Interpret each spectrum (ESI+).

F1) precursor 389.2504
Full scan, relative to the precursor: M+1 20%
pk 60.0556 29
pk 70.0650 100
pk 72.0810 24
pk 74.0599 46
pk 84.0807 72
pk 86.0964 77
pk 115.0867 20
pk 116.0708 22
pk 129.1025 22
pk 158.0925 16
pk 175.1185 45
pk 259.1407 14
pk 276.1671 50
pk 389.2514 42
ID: Main product ions: 276.1671 C10H22N5O4+, 86.0964 C5H12N+, 84.0807 C5H10N+, 70.0650 C4H8N+. [M+H]+ of C16H32N6O5; a weak lead is Ile-Thr-Arg, CCC(C)C(N)C(=O)NC(C(=O)NC(CCCN=C(N)N)C(=O)O)C(C)O or something close to it. Likely class: Polypeptides. RT = 691 s Collision energy 50.
Candidates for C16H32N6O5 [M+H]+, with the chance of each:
  Ile-Thr-Arg, CCC(C)C(N)C(=O)NC(C(=O)NC(CCCN=C(N)N)C(=O)O)C(C)O, p=0.33
  leucylthreonylarginine, CC(C)CC(N)C(=O)NC(C(=O)NC(CCCN=C(N)N)C(=O)O)C(C)O, p=0.03
  other, p=0.64

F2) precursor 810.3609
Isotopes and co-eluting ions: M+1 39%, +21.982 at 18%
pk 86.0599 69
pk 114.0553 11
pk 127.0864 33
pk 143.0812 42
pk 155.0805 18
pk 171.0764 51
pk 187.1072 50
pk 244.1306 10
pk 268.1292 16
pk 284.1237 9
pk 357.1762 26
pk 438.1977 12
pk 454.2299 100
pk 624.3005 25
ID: Main product ions: 187.1072 C8H15N2O3+, 171.0764 C7H11N2O3+, 86.0599 C4H8NO+. C34H52N9O14+; most likely C34H51N9O14 as [M+H]+. No structure assigned. RT = 694 s Collision energy 50.
Candidates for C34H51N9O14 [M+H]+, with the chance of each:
  CC(NC(=O)C1CCCN1C(=O)CNC(=O)C1CC(O)CN1C(=O)C1CCCN1C(=O)CNC(=O)C1CC(O)CN1C(=O)C(CCC(=O)O)NC(=O)CN)C(=O)O (in silico), p=0.14
  other, p=0.86

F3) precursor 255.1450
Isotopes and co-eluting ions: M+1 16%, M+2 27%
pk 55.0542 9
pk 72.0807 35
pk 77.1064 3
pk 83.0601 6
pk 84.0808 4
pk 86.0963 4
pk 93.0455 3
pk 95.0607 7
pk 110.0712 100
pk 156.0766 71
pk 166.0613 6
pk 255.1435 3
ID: Likely valylhistidine, CC(C)C(N)C(=O)NC(Cc1cnc[nH]1)C(=O)O or a close isomer (C11H18N4O3, [M+H]+). Likely class: Carboxylic acids and derivatives. RT = 693 s Collision energy 50.
Candidates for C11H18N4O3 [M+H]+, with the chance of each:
  valylhistidine, CC(C)C(N)C(=O)NC(Cc1cnc[nH]1)C(=O)O, p=0.73
  other, p=0.27

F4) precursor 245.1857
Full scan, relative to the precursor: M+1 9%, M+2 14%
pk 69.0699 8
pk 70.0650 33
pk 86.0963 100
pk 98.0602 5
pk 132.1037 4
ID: Peaks explained: 98.0602 C5H8NO+, 86.0963 C5H12N+, 70.0650 C4H8N+, 69.0699 C5H9+. [M+H]+ of C12H24N2O3; a weak lead is H-Leu-Ile-OH, CCC(C)C(NC(=O)C(N)CC(C)C)C(=O)O or something close to it. Likely class: Carboxylic acids and derivatives. RT = 692 s Collision energy 50.

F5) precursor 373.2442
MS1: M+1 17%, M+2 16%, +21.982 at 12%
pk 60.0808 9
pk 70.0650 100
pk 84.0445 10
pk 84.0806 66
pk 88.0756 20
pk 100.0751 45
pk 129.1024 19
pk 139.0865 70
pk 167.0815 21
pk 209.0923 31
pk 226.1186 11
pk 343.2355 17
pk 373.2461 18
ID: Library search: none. Formula candidates: C17H33N4O5+, score 0.89. Top candidate: [M+H]+ of C17H32N4O5. Assuming C17H33N4O5+: main product ions: 167.0815 C8H11N2O2+, 139.0865 C7H11N2O+, 100.0751 C5H10NO+, 88.0756 C4H10NO+, 84.0806 C5H10N+, 70.0650 C4H8N+. RT = 693 s Collision energy 50.

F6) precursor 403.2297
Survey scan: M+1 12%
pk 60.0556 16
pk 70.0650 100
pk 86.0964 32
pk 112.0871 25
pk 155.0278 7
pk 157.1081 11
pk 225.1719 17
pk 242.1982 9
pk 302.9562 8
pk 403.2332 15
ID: Fragment formulas: 242.1982 C11H24N5O+, 157.1081 C6H13N4O+, 112.0871 C5H10N3+, 86.0964 C5H12N+, 70.0650 C4H8N+. [M+H]+ of C16H30N6O6; a weak lead is Arg-Ile-Asp, CCC(C)C(NC(=O)C(N)CCCN=C(N)N)C(=O)NC(CC(=O)O)C(=O)O or something close to it. Likely class: Polypeptides. RT = 692 s Collision energy 50.
Candidates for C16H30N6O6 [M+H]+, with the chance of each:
  Arg-Ile-Asp, CCC(C)C(NC(=O)C(N)CCCN=C(N)N)C(=O)NC(CC(=O)O)C(=O)O, p=0.27
  Arg-Leu-Asp, CC(C)CC(NC(=O)C(N)CCCN=C(N)N)C(=O)NC(CC(=O)O)C(=O)O, p=0.06
  other, p=0.67

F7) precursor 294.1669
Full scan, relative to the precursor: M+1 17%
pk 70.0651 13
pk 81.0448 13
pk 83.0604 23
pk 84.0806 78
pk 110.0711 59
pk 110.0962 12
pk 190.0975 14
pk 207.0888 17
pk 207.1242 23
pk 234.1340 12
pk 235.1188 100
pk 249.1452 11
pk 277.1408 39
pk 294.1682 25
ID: Assigned ions: 277.1408 C12H17N6O2+, 235.1188 C11H15N4O2+, 110.0711 C5H8N3+, 84.0806 C5H10N+. Tentative composition C12H20N7O2+. RT = 693 s Collision energy 50.

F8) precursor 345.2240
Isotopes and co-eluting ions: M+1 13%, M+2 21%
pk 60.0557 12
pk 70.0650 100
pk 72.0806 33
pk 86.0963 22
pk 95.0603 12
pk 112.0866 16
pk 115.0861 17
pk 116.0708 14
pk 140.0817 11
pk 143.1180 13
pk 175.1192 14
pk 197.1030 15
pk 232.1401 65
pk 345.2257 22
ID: Fragment formulas: 232.1401 C8H18N5O3+, 86.0963 C5H12N+, 72.0806 C4H10N+, 70.0650 C4H8N+. [M+H]+ of C14H28N6O4; a weak lead is Gly-Arg-Ile, CCC(C)C(NC(=O)C(CCCN=C(N)N)NC(=O)CN)C(=O)O or something close to it. Likely class: Polypeptides. RT = 694 s Collision energy 50.

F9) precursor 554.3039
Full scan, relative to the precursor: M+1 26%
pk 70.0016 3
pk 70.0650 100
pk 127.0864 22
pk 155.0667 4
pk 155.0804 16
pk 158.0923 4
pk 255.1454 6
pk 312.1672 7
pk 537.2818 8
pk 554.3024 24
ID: Assigned ions: 127.0864 C6H11N2O+, 70.0650 C4H8N+. [M+H]+ of C23H39N9O7; a weak lead is CC(NC(=O)C1CCCN1C(=O)CN)C(=O)NCC(=O)N1CCCC1C(=O)NC(CCCN=C(N)N)C(=O)O or something close to it. Likely class: Polypeptides. RT = 691 s Collision energy 50.
Candidates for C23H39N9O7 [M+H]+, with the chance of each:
  CC(NC(=O)C1CCCN1C(=O)CN)C(=O)NCC(=O)N1CCCC1C(=O)NC(CCCN=C(N)N)C(=O)O, p=0.33
  other, p=0.67

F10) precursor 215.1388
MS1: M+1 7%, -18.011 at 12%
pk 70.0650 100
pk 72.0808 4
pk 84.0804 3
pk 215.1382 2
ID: Fragments: 72.0808 C4H10N+, 70.0650 C4H8N+. Likely H-Pro-Val-OH, CC(C)C(NC(=O)C1CCCN1)C(=O)O or a close isomer (C10H18N2O3, [M+H]+). Likely class: Carboxylic acids and derivatives. RT = 694 s Collision energy 50.
Candidates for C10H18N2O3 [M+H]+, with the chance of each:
  H-Pro-Val-OH, CC(C)C(NC(=O)C1CCCN1)C(=O)O, p=0.78
  other, p=0.22

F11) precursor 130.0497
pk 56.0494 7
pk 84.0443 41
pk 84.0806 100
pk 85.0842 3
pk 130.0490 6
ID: Peaks explained: 84.0443 C4H6NO+, 56.0494 C3H6N+. Composition C5H8NO3+; not identified further. Possibly formed in the source. Much of the strong signal is not assigned to this ion. The spectrum may be mixed. RT = 691 s Collision energy 50.

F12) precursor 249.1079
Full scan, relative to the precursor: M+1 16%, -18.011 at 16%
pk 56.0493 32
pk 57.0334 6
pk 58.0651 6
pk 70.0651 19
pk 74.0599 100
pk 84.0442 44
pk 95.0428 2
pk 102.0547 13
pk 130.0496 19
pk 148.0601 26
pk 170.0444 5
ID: Likely Thr-Glu, CC(O)C(N)C(=O)NC(CCC(=O)O)C(=O)O or a close isomer (C9H16N2O6, [M+H]+). Likely class: Carboxylic acids and derivatives. RT = 692 s Collision energy 50.
Candidates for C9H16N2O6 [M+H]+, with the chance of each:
  Thr-Glu, CC(O)C(N)C(=O)NC(CCC(=O)O)C(=O)O, p=0.72
  other, p=0.28

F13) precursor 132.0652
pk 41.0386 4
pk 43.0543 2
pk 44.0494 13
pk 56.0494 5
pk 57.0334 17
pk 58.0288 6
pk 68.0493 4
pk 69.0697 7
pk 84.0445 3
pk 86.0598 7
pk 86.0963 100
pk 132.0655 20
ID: Peaks explained: 86.0598 C4H8NO+, 58.0288 C2H4NO+, 57.0334 C3H5O+, 44.0494 C2H6N+. Composition C5H10NO3+; not identified further. Much of the strong signal is not assigned to this ion. The spectrum may be mixed. RT = 693 s Collision energy 50.

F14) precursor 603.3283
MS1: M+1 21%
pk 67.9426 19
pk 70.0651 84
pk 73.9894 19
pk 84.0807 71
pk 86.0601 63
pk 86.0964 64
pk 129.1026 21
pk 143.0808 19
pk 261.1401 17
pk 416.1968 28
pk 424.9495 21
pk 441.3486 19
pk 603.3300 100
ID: C24H44N9O9+; most likely C24H43N9O9 as [M+H]+. No structure assigned. The selected precursor is its M+1 isotope peak. RT = 693 s Collision energy 50.

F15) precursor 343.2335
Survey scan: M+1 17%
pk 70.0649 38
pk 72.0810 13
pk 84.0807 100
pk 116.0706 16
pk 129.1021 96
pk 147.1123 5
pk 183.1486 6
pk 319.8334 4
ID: Main product ions: 183.1486 C10H19N2O+, 129.1021 C6H13N2O+, 116.0706 C5H10NO2+, 84.0807 C5H10N+, 72.0810 C4H10N+, 70.0649 C4H8N+. [M+H]+ of C16H30N4O4; a weak lead is Lys-Val-Pro, CC(C)C(NC(=O)C(N)CCCCN)C(=O)N1CCCC1C(=O)O or something close to it. Likely class: Carboxylic acids and derivatives. RT = 693 s Collision energy 50.
Candidates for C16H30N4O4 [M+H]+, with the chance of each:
  Lys-Val-Pro, CC(C)C(NC(=O)C(N)CCCCN)C(=O)N1CCCC1C(=O)O, p=0.38
  Val-Lys-Pro, CC(C)C(N)C(=O)NC(CCCCN)C(=O)N1CCCC1C(=O)O, p=0.03
  other, p=0.59

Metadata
Organism: Escherichia coli
Instrument: Thermo Orbitrap Exploris 240
Time: 4 h
Dose: 4x MIC
Material: culture supernatant
Strain: clinical isolate
Project: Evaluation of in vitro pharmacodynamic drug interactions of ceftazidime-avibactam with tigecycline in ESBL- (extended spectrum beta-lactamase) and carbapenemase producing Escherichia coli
